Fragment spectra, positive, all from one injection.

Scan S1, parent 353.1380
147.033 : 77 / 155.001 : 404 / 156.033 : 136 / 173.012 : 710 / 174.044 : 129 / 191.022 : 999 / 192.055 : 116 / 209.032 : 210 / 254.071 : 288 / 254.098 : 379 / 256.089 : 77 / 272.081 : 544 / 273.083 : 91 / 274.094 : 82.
Candidate ion formulas, none certain: C13H25N2O7S+ (score 0.10, explains 96%). Observed at 33 s.

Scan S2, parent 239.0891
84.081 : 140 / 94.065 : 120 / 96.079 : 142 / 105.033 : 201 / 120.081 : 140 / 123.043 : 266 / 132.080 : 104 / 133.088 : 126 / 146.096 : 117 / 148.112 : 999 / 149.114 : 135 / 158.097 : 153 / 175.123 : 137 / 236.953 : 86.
Fragments with one fitting formula: 84.081 C5H10N+. Observed at 49 s.

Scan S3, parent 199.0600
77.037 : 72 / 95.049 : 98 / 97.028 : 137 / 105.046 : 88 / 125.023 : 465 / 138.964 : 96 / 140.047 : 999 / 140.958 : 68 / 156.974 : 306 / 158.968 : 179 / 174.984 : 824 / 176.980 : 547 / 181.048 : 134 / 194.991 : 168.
Tentatively Syringic acid, COc1cc(C(=O)O)cc(OC)c1O (C9H10O5, [M+H]+). Some main peaks are unassigned, so the spectrum may be mixed. Observed at 148 s.

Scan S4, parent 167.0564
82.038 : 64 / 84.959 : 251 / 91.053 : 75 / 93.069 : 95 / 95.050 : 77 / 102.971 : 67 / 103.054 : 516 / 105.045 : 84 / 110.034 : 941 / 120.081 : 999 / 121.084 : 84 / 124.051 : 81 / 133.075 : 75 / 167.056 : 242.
Composition C6H7N4O2+; not identified further. Some main peaks are unassigned, so the spectrum may be mixed. Observed at 29 s.

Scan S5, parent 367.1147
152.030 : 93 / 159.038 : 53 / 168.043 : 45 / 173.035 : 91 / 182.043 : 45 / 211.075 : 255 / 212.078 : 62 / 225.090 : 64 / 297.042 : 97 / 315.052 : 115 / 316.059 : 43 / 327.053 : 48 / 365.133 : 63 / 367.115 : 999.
Composition C19H20NaO6+; not identified further. This ion alone may not settle the call. Observed at 184 s.

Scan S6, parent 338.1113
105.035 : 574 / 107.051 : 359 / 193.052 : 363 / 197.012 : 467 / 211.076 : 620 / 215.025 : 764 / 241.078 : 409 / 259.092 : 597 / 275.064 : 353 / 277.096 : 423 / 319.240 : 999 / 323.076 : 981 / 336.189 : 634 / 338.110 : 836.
Not annotated. Observed at 237 s.

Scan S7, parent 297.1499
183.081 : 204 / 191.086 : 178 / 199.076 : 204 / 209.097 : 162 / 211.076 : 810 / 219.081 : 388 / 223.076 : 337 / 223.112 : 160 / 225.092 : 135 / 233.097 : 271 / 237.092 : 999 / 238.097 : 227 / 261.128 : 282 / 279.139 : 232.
Likely metal adduct ion. Confidence 0.77. Observed at 216 s.

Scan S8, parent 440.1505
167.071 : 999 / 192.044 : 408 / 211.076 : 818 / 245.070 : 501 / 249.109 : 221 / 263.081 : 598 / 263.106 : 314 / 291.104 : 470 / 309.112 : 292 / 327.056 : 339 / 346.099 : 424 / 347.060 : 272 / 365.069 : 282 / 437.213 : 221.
Candidate ion formulas, none certain: C19H26N3O7S+ (score 0.13, explains 96%). Observed at 210 s.

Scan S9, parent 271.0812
127.039 : 999 (C6H7O3+) / 137.062 : 144 / 151.039 : 133 (C8H7O3+) / 153.055 : 172 (C8H9O3+) / 165.056 : 272 (C9H9O3+) / 174.986 : 175 (C5H3O7+ (C7H12 lost)) / 179.070 : 249 (C10H11O3+ (C2H4O4 lost)) / 183.065 : 121 (C9H11O4+ (C3H4O3 lost)) / 194.988 : 115 / 207.063 : 162 (C11H11O4+ (CH2O2 + H2O lost)) / 224.999 : 224 / 225.075 : 122 (C11H13O5+ (CH2O2 lost)) / 235.061 : 131 (C12H11O5+ (2 H2O lost)) / 269.148 : 168.
Ion formula probably C12H15O7+. Confidence 0.85. Observed at 38 s.

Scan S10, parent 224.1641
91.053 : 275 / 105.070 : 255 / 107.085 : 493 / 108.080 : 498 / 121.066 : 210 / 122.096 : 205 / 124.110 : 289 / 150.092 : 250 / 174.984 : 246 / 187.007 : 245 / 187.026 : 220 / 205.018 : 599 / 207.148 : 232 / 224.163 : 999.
No annotation. Observed at 173 s.

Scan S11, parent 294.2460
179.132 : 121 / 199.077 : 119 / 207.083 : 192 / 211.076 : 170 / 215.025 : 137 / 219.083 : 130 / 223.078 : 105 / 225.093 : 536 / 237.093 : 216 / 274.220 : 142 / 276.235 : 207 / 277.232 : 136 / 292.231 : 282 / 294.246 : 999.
Precursor loses H2O to 276.235. Observed at 255 s.

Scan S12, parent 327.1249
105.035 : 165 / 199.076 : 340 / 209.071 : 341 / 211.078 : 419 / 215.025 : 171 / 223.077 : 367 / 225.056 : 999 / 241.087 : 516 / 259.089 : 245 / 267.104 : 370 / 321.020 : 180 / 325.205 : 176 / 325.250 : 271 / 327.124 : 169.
Precursor loses C2H4O2 to 267.104. Observed at 232 s.

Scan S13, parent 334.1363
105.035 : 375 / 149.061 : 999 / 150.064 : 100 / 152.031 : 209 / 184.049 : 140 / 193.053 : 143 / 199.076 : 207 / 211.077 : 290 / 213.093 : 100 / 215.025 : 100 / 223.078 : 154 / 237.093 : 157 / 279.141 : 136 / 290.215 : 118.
Candidate ion formulas, none certain: C17H18F2N3O2+ (score 0.74, explains 77%). Top candidate: [M+H]+ of C17H17F2N3O2. Assuming C17H18F2N3O2+: fragments: 199.076 C13H11O2+, 152.031 C8H4F2N+, 149.061 C9H9O2+. Observed at 259 s.

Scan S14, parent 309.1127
155.085 : 88 (C12H11+) / 183.080 : 196 (C13H11O+) / 211.075 : 999 (C14H11O2+ (C5H6O2 lost)) / 212.078 : 130 / 225.090 : 249 (C15H13O2+ (C4H4O2 lost)) / 231.080 : 89 (C17H11O+ (C2H6O3 lost)) / 234.084 : 75 / 245.095 : 236 (C18H13O+ (CH2O2 + H2O lost)) / 248.083 : 80 / 249.092 : 98 (C17H13O2+ (C2H4O2 lost)) / 263.106 : 344 (C18H15O2+ (CH2O2 lost)) / 273.090 : 117 (C19H13O2+ (2 H2O lost)) / 291.101 : 87 (C19H15O3+ (H2O lost)) / 293.185 : 94.
C19H17O4+; most likely C19H16O4 as [M+H]+. No structure assigned. Confidence 0.76. Observed at 183 s.
Chance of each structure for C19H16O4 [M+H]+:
0.09 O=C1C=CC(=O)Cc2ccc(O)c(c2)-c2cc(ccc2O)CC1 (in silico)
0.04 O=C1C=Cc2ccc(O)c(c2)-c2cc(ccc2O)CCC(=O)C1 (in silico)
0.87 other

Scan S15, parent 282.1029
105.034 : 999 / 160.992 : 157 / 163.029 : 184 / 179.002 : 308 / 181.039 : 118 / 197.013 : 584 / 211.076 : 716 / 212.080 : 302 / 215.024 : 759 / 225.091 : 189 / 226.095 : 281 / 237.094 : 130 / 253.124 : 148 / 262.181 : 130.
No confident match or formula. Observed at 224 s.

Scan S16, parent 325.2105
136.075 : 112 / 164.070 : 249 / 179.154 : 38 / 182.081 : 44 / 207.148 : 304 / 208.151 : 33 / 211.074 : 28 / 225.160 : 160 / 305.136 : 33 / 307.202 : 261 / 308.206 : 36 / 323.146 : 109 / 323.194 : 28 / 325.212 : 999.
Candidate ion formulas, none certain: C17H29N2O4+ (score 0.84, explains 74%); C15H30N2NaO4+ (score 0.11, explains 73%). Top candidate: [M+H]+ of C17H28N2O4. Assuming C17H29N2O4+: peaks explained: 307.202 C17H27N2O3+, 225.160 C12H21N2O2+, 207.148 C12H19N2O+, 182.081 C9H12NO3+, 179.154 C11H19N2+, 164.070 C9H10NO2+, 136.075 C8H10NO+. Precursor loses C6H10O4 to 179.154. Observed at 191 s.

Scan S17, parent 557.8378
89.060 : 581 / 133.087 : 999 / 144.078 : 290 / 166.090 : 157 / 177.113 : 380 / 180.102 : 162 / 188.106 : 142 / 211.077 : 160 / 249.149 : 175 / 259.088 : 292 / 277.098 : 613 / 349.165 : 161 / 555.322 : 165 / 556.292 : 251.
Fragments with one fitting formula: 89.060 C4H9O2+. Observed at 239 s.

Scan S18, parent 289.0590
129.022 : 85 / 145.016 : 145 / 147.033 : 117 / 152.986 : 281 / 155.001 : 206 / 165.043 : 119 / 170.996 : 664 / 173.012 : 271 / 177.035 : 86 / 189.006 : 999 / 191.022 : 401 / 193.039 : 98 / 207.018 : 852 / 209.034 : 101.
Likely metal adduct ion. Confidence 0.63. Observed at 29 s.

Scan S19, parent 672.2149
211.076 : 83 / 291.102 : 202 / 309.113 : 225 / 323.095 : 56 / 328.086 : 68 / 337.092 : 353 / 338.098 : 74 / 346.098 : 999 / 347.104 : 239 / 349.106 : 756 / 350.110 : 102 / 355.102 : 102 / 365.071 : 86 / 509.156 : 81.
Candidate ion formulas, none certain: C29H38NO17+ (score 0.39, explains 97%). Observed at 210 s.

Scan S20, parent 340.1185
183.080 : 42 (C13H11O+) / 211.075 : 999 (C14H11O2+) / 213.055 : 38 / 225.090 : 105 (C15H13O2+) / 237.092 : 42 (C16H13O2+) / 241.085 : 46 (C15H13O3+ (C4H5NO2 lost)) / 245.095 : 64 (C18H13O+ (CH5NO4 lost)) / 249.091 : 32 / 263.106 : 117 (C18H15O2+ (CH3NO3 lost)) / 273.091 : 50 / 285.112 : 113 (C17H17O4+ (C2HNO lost)) / 291.101 : 42 / 322.106 : 160 (C19H16NO4+ (H2O lost)) / 323.108 : 33.
Ion formula probably C19H18NO5+. Confidence 0.61. Observed at 113 s.

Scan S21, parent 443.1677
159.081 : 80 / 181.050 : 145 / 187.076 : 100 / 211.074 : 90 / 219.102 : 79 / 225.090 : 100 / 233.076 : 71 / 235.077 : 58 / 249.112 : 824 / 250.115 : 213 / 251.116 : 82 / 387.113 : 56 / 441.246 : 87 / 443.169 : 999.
Candidate ion formulas, none certain: C19H27N2O10+ (score 0.10, explains 95%). Observed at 197 s.

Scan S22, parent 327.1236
155.086 : 74 (C12H11+) / 183.081 : 163 (C13H11O+) / 199.076 : 250 (C13H11O2+) / 211.076 : 999 (C14H11O2+) / 212.079 : 108 / 225.054 : 114 (C14H9O3+) / 235.112 : 83 (C17H15O+ (C2H4O4 lost)) / 237.091 : 120 (C16H13O2+ (C3H6O3 lost)) / 241.087 : 133 (C15H13O3+ (C4H6O2 lost)) / 245.096 : 220 (C18H13O+ (CH6O4 lost)) / 249.091 : 77 (C17H13O2+ (C2H6O3 lost)) / 263.107 : 240 (C18H15O2+ (CH2O2 + H2O lost)) / 273.092 : 90 (C19H13O2+ (3 H2O lost)) / 291.102 : 202 (C19H15O3+ (2 H2O lost)).
C19H19O5+; most likely C19H18O5 as [M+H]+. No structure assigned. Confidence 0.82. Observed at 210 s.

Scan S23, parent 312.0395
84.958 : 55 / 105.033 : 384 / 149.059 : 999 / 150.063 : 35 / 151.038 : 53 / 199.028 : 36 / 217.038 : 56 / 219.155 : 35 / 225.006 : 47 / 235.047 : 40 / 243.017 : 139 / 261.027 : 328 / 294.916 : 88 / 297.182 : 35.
Not annotated. Observed at 118 s.

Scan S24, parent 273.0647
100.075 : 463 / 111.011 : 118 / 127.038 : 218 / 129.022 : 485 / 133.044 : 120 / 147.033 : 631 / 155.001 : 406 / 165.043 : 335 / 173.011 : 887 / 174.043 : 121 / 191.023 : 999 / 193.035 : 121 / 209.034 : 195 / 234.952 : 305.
Candidate ion formulas, none certain: C9H13N4O4S+ (score 0.16, explains 88%). Precursor loses C6H10O5 to 111.011. Observed at 31 s.

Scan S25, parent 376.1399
137.058 : 185 (C8H9O2+) / 179.069 : 248 (C10H11O3+) / 181.049 : 494 (C9H9O4+) / 207.065 : 363 (C11H11O4+) / 211.075 : 999 (C14H11O2+) / 212.077 : 199 / 237.089 : 216 (C16H13O2+) / 249.091 : 605 (C17H13O2+) / 267.100 : 200 (C17H15O3+) / 279.104 : 164 (C18H15O3+ (CH7NO4 lost)) / 295.096 : 865 (C18H15O4+ (CH7NO3 lost)) / 296.099 : 164 / 297.111 : 188 (C18H17O4+ (CH5NO3 lost)) / 357.160 : 165.
Ion formula probably C19H22NO7+. Confidence 0.83. Observed at 196 s.

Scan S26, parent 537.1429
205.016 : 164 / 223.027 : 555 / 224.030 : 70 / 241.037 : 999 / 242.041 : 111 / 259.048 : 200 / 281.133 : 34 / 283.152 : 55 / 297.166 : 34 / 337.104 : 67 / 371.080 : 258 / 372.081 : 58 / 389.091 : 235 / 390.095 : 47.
Candidate ion formulas, none certain: C25H29O11S+ (score 0.23, explains 100%). Observed at 175 s.

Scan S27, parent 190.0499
81.072 : 42 / 89.041 : 51 / 116.049 : 172 (C8H6N+ (C2H2O3 lost)) / 117.050 : 28 / 131.085 : 25 / 144.043 : 206 (C9H6NO+ (CH2O2 lost)) / 162.055 : 999 (C9H8NO2+ (CO lost)) / 163.058 : 88.
Likely Kynurenic acid, O=C(O)c1cc(=O)c2ccccc2[nH]1 (C10H7NO3, [M+H]+). Likely class: Quinolines and derivatives. Confidence 0.79. Observed at 78 s.
Chance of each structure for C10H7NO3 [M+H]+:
0.79 Kynurenic acid, O=C(O)c1cc(=O)c2ccccc2[nH]1
0.05 8-hydroxy-2-quinolinecarboxylic acid, O=C(O)c1ccc2cccc(O)c2n1
0.16 other

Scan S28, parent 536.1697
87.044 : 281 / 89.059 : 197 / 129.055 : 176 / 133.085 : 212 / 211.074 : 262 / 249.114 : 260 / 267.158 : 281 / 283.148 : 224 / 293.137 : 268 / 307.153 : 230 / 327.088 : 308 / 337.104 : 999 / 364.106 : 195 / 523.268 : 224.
Fragments with one fitting formula: 89.059 C4H9O2+, 87.044 C4H7O2+. Observed at 186 s.

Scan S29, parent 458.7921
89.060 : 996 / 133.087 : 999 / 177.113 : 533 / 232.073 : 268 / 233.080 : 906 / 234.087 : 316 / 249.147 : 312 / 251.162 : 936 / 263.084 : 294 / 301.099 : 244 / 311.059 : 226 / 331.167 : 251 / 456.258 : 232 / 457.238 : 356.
Fragments with one fitting formula: 89.060 C4H9O2+. Observed at 228 s.

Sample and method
Source: Homo sapiens
Mass spectrometer: impact
Sample: method: C18 reverse phase, positive ESI, Bruker Maxis Impact; extract: methanol-water (1:1); clinical group: healthy; material: feces
Data set: SEED Grants - - Fecal
